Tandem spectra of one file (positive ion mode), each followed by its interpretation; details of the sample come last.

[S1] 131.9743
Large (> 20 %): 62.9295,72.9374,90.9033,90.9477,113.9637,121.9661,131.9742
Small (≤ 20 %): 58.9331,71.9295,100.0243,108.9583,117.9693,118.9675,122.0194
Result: Likely inorganic or metal-containing ion. Confidence 0.80. Retention 0.3 min.

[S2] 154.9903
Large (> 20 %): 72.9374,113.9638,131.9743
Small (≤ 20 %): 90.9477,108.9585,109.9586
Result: Likely inorganic or metal-containing ion. Confidence 0.80. Retention 0.3 min.

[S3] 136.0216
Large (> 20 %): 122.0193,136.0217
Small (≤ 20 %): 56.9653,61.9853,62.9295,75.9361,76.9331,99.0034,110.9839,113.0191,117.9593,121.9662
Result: Likely inorganic or metal-containing ion. This scan alone may not settle the call. Confidence 0.78. Retention 0.3 min.

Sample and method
Instrument: Q Exactive
Sample metadata: material: sulfamethazine, sulfamethizole, sulfachloropyridazine, amitriptyline, coumarin 314; run type: standard; method: C18 reverse phase, positive mode, Q Exactive
Data set: ONR Primary - plasma
Keywords: GNPS, sleep, metabolomics
